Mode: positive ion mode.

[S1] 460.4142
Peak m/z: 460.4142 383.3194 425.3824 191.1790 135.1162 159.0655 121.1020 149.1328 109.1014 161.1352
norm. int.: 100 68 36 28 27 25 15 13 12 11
Likely formula C30H50O2 ([M+NH4]+, ion C30H54NO2+). Retention 4.7 min.

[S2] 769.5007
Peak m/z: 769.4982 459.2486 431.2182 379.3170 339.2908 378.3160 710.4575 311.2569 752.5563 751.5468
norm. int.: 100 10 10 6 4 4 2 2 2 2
Tentative composition C40H75NaO10P+. Retention 5.1 min.
Annotated peaks: m/z 339.2908 C21H39O3+; m/z 379.3170 C22H44NaO3+; m/z 769.4982 C40H75NaO10P+ precursor

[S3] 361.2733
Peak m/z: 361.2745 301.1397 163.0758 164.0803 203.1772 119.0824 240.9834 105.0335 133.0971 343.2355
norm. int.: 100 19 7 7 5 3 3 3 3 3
Tentative composition C23H37O3+. Retention 4.9 min.

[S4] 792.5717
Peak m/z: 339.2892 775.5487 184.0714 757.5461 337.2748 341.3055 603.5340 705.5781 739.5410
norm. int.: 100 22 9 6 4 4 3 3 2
Tentative composition C42H83NO10P+. This scan alone may not settle the call. Retention 5.7 min.
Annotated peaks: m/z 337.2748 C21H37O3+; m/z 339.2892 C21H39O3+; m/z 341.3055 C21H41O3+; m/z 775.5487 C42H80O10P+ (loss of NH3)

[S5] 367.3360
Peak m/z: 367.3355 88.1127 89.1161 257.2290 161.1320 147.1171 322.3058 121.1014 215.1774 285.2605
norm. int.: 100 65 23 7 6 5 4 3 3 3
Small ions: 161.1320 C12H17+, 147.1171 C11H15+, 88.1127 C5H14N+. No confident formula. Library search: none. Retention 5.3 min.

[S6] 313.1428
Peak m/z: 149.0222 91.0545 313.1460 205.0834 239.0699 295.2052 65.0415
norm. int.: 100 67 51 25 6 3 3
Small ions: 91.0545 C7H7+. Possible markers: 91.0545 (benzyl or tropylium). Ranked ion formulas (unconfirmed): C14H22ClN4O2+ (81% of fragment height). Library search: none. Retention 4.6 min.

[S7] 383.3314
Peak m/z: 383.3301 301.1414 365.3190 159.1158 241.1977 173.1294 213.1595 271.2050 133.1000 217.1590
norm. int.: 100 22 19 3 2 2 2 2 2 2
Composition C27H43O+; not identified further. Retention 4.9 min.

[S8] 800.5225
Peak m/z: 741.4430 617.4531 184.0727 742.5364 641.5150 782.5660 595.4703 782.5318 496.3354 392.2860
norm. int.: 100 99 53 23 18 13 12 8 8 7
A weak lead: PC 36:6, C44H76NO8P, [M+Na]+. Retention 5.3 min.
Annotated peaks: m/z 741.4430 C41H67NaO8P+ (loss of C3H9N)

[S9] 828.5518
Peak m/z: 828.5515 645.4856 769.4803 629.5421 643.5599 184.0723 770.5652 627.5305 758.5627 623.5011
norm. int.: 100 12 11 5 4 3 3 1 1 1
Likely formula C46H80NO8P ([M+Na]+, ion C46H80NNaO8P+). Class: Glycerophospholipids. Retention 6.1 min.
Annotated peaks: m/z 769.4803 C43H71NaO8P+ (loss of C3H9N); m/z 828.5515 C46H80NNaO8P+ precursor

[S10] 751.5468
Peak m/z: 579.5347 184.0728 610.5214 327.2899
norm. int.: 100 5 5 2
Tentative composition C40H80O10P+. Retention 6.4 min.
Annotated peaks: m/z 579.5347 C37H71O4+

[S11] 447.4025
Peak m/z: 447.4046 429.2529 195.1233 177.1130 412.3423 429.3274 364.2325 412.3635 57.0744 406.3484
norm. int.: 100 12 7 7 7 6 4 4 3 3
Losses from the precursor: H2O + NH3 to 412.3635. No confident formula. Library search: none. Retention 4.6 min.

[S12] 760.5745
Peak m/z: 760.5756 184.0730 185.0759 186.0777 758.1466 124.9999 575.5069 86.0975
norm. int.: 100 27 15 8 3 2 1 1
Probably PC 34:2, C42H80NO8P, as [M+H]+. What was isolated is the M+2 isotope of that ion. Retention 6.1 min.

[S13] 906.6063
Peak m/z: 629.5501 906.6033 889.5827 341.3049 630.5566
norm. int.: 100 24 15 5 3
A weak lead: PI 38:3, C47H85O13P, [M+NH4]+. Retention 6.4 min.
Annotated peaks: m/z 341.3049 C21H41O3+; m/z 629.5501 C41H73O4+; m/z 889.5827 C47H86O13P+ (loss of NH3); m/z 906.6033 C47H89NO13P+ precursor

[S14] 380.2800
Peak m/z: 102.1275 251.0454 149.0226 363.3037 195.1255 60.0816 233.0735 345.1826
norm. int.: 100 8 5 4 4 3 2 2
Ranked ion formulas (unconfirmed): C22H38NO4+ (50% of fragment height). If C22H38NO4+: fragments: 149.0226 C8H5O3+, 102.1275 C6H16N+. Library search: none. Retention 4.8 min.

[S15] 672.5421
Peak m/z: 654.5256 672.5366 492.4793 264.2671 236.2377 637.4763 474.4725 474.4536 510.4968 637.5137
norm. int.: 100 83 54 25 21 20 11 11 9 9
Probably HexCer 32:1;O2, C38H73NO8, as [M+H]+. Retention 5.5 min.
Annotated peaks: m/z 236.2377 C16H30N+; m/z 264.2671 C18H34N+; m/z 474.4536 C28H60NO4+; m/z 492.4793 C32H62NO2+; m/z 654.5256 C38H72NO7+ (loss of H2O); m/z 672.5366 C38H74NO8+ precursor

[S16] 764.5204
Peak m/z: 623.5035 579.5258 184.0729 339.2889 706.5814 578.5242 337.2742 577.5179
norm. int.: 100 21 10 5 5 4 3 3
Tentative composition C43H75NO8P+. This spectrum alone may not be enough to confirm it. Retention 6.0 min.
Annotated peaks: m/z 184.0729 C5H15NO4P+; m/z 339.2889 C21H39O3+; m/z 623.5035 C41H67O4+

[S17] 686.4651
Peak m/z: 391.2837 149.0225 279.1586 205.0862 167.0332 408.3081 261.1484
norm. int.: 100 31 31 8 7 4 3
Ranked ion formulas (unconfirmed): C40H64NO8+ (88% of fragment height). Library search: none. Retention 4.6 min.

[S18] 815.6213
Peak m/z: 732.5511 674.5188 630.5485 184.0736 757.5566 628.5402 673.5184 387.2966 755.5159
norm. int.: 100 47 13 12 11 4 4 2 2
Tentative composition C45H88N2O8P+. Retention 5.9 min.
Annotated peaks: m/z 184.0736 C5H15NO4P+; m/z 628.5402 C37H75NO4P+; m/z 732.5511 C40H79NO8P+ (loss of C5H9N); m/z 757.5566 C42H80NO8P+•

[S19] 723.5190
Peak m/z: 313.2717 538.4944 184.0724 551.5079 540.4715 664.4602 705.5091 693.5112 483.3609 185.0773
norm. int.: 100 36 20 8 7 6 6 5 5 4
Tentative composition C38H76O10P+. Retention 5.4 min.
Annotated peaks: m/z 184.0724 C9H12O4+•; m/z 313.2717 C19H37O3+; m/z 705.5091 C38H74O9P+ (loss of H2O)

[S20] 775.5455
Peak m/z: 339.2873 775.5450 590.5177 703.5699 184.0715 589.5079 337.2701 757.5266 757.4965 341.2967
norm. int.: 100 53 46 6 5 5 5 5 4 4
Tentative composition C42H80O10P+. Retention 5.7 min.
Annotated peaks: m/z 339.2873 C21H39O3+; m/z 775.5450 C42H80O10P+ precursor

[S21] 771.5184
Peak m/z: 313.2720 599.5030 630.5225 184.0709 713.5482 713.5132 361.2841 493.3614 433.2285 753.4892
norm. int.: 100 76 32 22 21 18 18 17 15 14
Likely formula C42H75O10P ([M+H]+, ion C42H76O10P+). Class: Glycerophospholipids. Retention 5.1 min.
Annotated peaks: m/z 313.2720 C19H37O3+; m/z 361.2841 C20H42O3P+; m/z 493.3614 C26H54O6P+; m/z 599.5030 C39H67O4+; m/z 630.5225 C40H70O5+•; m/z 713.5132 C40H74O8P+ (loss of C2H2O2)

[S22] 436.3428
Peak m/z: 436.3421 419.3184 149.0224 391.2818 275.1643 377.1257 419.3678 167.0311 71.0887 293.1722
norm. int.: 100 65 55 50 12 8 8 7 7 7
Tentative composition C26H46NO4+. This ion alone may not settle the call. Retention 4.6 min.
Annotated peaks: m/z 149.0224 C8H5O3+; m/z 293.1722 C17H25O4+; m/z 391.2818 C24H39O4+ (loss of C2H7N); m/z 436.3421 C26H46NO4+ precursor

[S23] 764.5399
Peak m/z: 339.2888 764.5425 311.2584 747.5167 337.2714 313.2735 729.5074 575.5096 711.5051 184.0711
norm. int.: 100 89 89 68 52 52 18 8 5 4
Likely formula C40H75O10P ([M+NH4]+, ion C40H79NO10P+). Class: Glycerophospholipids. Retention 5.1 min.
Annotated peaks: m/z 311.2584 C19H35O3+; m/z 313.2735 C19H37O3+; m/z 337.2714 C21H37O3+; m/z 339.2888 C21H39O3+; m/z 729.5074 C40H74O9P+ (loss of H2O + NH3); m/z 747.5167 C40H76O10P+ (loss of NH3); m/z 764.5425 C40H79NO10P+ precursor

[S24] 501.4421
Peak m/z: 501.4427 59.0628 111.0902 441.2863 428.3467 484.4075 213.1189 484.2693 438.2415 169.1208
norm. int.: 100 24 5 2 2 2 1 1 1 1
Composition C32H57N2O2+; not identified further. This ion alone may not settle the call. Retention 4.7 min.

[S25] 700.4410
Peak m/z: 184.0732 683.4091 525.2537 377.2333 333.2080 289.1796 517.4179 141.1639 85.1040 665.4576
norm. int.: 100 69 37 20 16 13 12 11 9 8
Small ions: 141.1639 C10H21+. No confident formula. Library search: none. Retention 4.7 min.

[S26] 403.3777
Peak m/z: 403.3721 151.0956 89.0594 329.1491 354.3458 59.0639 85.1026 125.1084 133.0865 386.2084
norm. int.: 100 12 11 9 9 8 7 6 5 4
Small ions: 133.0865 C6H13O3+, 89.0594 C4H9O2+. Possible markers: 133.0865 (polyethylene glycol unit), 89.0594 (polyethylene glycol unit). No confident formula. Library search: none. Retention 4.7 min.

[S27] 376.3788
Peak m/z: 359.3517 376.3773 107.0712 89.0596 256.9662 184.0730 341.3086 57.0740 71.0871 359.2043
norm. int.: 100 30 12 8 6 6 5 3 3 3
Losses from the precursor: NH3 to 359.3517. Small ions: 89.0596 C4H9O2+. No confident formula. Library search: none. Retention 4.8 min.

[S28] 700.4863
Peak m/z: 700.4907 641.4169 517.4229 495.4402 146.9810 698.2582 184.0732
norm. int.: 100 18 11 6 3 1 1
A weak lead: PC 28:0, C36H72NO8P, [M+Na]+. Retention 5.1 min.
Annotated peaks: m/z 146.9810 C2H5NaO4P+; m/z 641.4169 C33H63NaO8P+ (loss of C3H9N); m/z 700.4907 C36H72NNaO8P+ precursor

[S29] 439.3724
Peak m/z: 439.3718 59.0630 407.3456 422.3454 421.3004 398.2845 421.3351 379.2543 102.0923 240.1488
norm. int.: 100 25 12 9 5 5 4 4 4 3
Losses from the precursor: NH3 to 422.3454, CH4O to 407.3456. No confident formula. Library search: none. Retention 4.8 min.

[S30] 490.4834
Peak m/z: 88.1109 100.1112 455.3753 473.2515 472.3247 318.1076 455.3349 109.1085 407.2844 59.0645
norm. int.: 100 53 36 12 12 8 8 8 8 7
Small ions: 100.1112 C6H14N+, 88.1109 C5H14N+. No confident formula. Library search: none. Retention 4.7 min.

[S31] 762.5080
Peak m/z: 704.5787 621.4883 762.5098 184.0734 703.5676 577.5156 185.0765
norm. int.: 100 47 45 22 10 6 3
Composition C43H73NO8P+; not identified further. Retention 5.7 min.

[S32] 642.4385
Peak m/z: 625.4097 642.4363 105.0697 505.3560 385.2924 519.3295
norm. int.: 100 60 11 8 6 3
Tentative composition C38H60NO7+. Retention 4.9 min.
Annotated peaks: m/z 105.0697 C8H9+; m/z 385.2924 C22H41O5+; m/z 625.4097 C38H57O7+ (loss of NH3); m/z 642.4363 C38H60NO7+ precursor
Candidates for C38H56O7 [M+NH4]+, with the chance of each: CCCCCCCCCCCCCCCC(=O)OCC(O)C1OC(c2ccc(C)cc2)OC2COC(c3ccc(C)cc3)OC21 (in silico), p=0.10; other, p=0.90

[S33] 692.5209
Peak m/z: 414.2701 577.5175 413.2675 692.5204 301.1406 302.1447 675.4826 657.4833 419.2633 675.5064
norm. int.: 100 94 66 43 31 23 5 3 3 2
Tentative composition C37H75NO8P+. Class: Glycerophospholipids. Retention 4.5 min.
Annotated peaks: m/z 301.1406 C11H26O7P+; m/z 413.2675 C19H42O7P+; m/z 692.5204 C37H75NO8P+ precursor

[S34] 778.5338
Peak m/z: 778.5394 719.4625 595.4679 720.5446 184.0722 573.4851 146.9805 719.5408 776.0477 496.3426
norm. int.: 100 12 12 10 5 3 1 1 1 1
Probably PC 36:6, C44H76NO8P, as [M+H]+. Retention 5.6 min.
Annotated peaks: m/z 184.0722 C5H15NO4P+; m/z 496.3426 C31H46NO4+; m/z 573.4851 C37H65O4+; m/z 719.4625 C41H68O8P+ (loss of C3H9N); m/z 778.5394 C44H77NO8P+ precursor

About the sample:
Species: Mus musculus
Material: macrophages
Genotype: RAGE knockout
Treatment: BSA (control)
Method: QTOF positive mode
Data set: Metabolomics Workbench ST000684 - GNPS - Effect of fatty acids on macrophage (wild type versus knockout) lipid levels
